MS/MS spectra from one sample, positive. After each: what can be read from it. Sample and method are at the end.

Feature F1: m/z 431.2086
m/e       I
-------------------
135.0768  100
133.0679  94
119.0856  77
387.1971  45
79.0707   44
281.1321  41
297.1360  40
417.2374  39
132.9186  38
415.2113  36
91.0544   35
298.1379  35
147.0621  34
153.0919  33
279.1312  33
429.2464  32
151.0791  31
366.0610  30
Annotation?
Tentative composition C24H31O7+. A better scan would help confirm this. Much of the strong signal is not assigned to this ion. RT = 5.3 min

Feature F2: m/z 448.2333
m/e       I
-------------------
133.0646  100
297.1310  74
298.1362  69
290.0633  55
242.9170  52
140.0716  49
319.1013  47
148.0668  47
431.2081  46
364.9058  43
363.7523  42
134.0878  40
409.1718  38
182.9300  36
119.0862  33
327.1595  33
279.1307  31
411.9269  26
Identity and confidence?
Tentative composition C24H34NO7+. This ion alone may not settle the call. RT = 5.4 min

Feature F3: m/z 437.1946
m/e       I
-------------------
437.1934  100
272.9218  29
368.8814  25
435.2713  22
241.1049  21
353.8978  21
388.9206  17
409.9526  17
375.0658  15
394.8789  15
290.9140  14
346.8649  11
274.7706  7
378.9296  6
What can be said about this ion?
Tentative composition C24H30NaO6+. This ion alone may not settle the call. Much of the strong signal is not assigned to this ion. RT = 5.5 min

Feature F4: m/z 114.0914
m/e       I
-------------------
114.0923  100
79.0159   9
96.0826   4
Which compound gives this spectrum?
The ion is C6H12NO+. A better scan would help confirm this. RT = 5.6 min

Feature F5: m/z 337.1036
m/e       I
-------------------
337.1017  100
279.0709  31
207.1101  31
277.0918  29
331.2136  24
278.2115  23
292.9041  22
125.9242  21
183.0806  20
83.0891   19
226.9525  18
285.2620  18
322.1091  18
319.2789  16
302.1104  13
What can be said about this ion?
Tentative composition C18H18NaO5+. This ion alone may not settle the call. Much of the strong signal is not assigned to this ion. RT = 5.8 min

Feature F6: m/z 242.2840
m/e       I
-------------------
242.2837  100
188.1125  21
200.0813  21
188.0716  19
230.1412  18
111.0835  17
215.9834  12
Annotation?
The ion is C16H36N+. RT = 6.2 min

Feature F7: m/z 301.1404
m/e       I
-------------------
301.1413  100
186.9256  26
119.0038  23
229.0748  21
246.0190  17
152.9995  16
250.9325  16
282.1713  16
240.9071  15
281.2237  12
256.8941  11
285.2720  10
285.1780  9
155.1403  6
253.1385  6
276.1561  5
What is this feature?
Tentative composition C16H22NaO4+. A better scan would help confirm this. RT = 6.5 min

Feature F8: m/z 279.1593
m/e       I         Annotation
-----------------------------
149.0236  100       C8H5O3+
205.0845  64        C12H13O3+
91.0544   23        C7H7+
226.8627  19
118.0709  17
150.0243  17
81.0683   17
268.1281  16
107.0683  14
242.7249  12
167.0323  12
157.0278  12
241.1077  9
241.0738  9
What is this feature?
Likely formula C16H22O4 ([M+H]+, ion C16H23O4+). Likely class: Benzene and substituted derivatives. A better scan would help confirm this. Confidence 0.92. RT = 6.5 min.
Structure candidates for C16H22O4 [M+H]+, most likely first: 0.09 Dibutyl phthalate, CCCCOC(=O)c1ccccc1C(=O)OCCCC; 0.03 Dibutyl terephthalate, CCCCOC(=O)c1ccc(C(=O)OCCCC)cc1; 0.03 Octyl hydrogen phthalate, CCCCCCCCOC(=O)c1ccccc1C(=O)O; 0.85 something else

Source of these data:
Species named by the depositors: Homo sapiens
Acquired on: maXis
Preparation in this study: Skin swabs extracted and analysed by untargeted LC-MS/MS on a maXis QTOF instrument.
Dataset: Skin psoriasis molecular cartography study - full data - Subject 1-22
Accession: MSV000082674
